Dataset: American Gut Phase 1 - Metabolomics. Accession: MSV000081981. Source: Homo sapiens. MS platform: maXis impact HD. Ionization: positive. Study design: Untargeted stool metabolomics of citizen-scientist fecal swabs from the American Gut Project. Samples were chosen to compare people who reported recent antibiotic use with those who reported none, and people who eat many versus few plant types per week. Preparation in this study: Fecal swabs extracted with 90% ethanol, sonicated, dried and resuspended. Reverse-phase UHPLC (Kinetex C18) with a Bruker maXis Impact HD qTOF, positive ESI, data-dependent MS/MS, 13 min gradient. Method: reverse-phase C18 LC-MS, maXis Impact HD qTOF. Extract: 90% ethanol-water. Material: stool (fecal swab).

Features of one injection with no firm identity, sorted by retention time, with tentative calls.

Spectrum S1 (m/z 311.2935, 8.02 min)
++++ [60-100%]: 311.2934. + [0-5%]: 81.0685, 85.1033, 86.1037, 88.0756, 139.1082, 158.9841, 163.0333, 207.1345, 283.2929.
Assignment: Ion formula C20H39O2+; adduct and structure open. This scan alone may not settle the call.

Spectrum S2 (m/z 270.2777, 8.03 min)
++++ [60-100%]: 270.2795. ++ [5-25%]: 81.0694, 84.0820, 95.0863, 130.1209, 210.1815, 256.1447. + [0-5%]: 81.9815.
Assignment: Ion formula C17H36NO+; adduct and structure open. This scan alone may not settle the call.

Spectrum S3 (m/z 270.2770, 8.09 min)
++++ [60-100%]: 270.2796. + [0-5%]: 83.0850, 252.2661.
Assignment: Best ion formula, uncertain: C17H36NO+.

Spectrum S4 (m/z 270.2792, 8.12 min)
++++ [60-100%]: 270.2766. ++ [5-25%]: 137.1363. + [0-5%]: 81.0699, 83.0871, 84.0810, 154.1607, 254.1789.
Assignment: Best ion formula, uncertain: C17H36NO+.

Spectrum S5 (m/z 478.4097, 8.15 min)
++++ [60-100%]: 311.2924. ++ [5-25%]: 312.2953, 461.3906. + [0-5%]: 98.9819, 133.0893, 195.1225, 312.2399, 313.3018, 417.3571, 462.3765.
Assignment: Ion formula C26H56NO6+; adduct and structure open. Much of the strong signal is not assigned to this ion.

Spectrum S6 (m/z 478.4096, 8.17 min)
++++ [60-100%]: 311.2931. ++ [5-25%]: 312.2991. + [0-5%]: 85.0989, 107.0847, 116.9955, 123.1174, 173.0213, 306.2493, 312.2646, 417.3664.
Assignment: Ion formula C26H56NO6+; adduct and structure open. Much of the strong signal is not assigned to this ion.

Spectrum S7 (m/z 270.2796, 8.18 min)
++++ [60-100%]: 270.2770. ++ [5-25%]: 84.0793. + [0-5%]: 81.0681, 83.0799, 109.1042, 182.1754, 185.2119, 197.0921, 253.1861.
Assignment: Ion formula C17H36NO+; adduct and structure open. This scan alone may not settle the call.

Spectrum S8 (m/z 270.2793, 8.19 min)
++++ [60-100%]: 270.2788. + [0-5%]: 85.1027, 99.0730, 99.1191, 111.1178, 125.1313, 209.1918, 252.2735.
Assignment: Best ion formula, uncertain: C17H36NO+.
